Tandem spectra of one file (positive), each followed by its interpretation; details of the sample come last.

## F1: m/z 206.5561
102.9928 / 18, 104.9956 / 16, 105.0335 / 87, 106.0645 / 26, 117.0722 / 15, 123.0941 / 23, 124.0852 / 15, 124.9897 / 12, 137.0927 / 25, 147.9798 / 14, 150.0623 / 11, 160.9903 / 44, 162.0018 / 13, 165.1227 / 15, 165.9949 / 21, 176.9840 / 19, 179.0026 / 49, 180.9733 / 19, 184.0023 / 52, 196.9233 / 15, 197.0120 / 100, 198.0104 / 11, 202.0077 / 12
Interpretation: No confident match or formula. Observed at 6.4 min.

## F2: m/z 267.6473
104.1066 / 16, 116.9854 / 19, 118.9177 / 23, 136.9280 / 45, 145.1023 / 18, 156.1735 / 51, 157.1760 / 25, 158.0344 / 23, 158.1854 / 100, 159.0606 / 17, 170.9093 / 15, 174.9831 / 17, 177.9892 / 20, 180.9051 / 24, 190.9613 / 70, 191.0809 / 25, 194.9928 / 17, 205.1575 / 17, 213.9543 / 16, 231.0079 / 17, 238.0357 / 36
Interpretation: No confident match or formula. Observed at 6.7 min.

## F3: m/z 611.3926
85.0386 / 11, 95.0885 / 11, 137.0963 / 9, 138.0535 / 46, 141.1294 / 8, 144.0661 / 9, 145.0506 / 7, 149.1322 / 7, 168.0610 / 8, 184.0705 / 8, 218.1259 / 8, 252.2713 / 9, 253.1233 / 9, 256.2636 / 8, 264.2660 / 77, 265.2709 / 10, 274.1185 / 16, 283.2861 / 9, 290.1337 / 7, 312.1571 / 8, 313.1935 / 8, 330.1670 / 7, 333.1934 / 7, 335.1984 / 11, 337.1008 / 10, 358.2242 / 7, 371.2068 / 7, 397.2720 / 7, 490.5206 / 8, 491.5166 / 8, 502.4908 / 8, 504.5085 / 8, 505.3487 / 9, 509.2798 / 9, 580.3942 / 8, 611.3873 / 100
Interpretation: Small ions: 149.1322 C11H17+, 145.0506 C7H5N4+, 137.0963 C9H13O+. Observed at 8.5 min.

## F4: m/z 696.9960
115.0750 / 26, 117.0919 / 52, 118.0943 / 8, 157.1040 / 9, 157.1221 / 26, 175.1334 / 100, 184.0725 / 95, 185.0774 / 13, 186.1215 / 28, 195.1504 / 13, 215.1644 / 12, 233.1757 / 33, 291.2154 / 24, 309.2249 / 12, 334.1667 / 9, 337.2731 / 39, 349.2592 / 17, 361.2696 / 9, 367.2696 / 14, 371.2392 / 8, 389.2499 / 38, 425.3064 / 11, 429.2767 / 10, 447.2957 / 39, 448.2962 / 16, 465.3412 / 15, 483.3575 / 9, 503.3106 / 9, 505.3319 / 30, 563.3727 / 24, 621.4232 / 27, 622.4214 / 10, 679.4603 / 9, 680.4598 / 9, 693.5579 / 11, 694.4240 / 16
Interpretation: Small ions: 157.1221 C9H17O2+, 115.0750 C6H11O2+. Observed at 9.2 min.

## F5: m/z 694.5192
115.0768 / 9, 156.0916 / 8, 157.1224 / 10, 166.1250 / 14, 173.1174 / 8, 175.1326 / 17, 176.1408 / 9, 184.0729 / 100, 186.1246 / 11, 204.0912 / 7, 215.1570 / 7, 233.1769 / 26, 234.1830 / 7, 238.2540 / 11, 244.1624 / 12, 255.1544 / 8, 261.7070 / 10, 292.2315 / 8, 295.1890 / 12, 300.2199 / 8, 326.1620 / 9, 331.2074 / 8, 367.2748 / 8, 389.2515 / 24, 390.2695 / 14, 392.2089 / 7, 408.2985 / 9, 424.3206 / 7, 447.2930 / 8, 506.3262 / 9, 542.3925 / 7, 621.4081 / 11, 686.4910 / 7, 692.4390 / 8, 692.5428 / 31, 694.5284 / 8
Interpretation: Small ions: 173.1174 C9H17O3+, 157.1224 C9H17O2+. Observed at 9.3 min.

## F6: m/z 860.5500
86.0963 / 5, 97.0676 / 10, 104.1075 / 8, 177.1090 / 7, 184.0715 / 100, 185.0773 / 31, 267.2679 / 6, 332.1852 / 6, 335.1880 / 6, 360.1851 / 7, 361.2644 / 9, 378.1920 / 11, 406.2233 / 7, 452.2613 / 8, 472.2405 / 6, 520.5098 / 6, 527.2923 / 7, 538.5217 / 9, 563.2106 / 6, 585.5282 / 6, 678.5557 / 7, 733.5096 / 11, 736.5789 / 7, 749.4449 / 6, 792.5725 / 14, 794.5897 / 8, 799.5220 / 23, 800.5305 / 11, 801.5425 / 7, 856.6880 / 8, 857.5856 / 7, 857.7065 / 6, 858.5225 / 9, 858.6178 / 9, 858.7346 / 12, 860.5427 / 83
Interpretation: Mass differences fit C2H4O2 to 800.5305. Small ions: 104.1075 C5H14NO+, 86.0963 C5H12N+. Observed at 10.2 min.

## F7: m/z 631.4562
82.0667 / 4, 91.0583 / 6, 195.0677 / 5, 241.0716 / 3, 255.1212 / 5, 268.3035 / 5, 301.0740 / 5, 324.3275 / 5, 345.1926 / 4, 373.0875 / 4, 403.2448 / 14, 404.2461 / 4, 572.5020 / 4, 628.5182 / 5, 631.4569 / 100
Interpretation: Tentative composition C38H63O7+. Another ion of the same compound would help confirm this. Observed at 11.1 min.

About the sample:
Source: Homo sapiens
MS platform: maXis
Clinical group: cystic fibrosis
Method: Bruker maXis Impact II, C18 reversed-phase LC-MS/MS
Extract: ethyl acetate and methanol
Material: sputum
Project: Longitudinal CF Sputum Samples
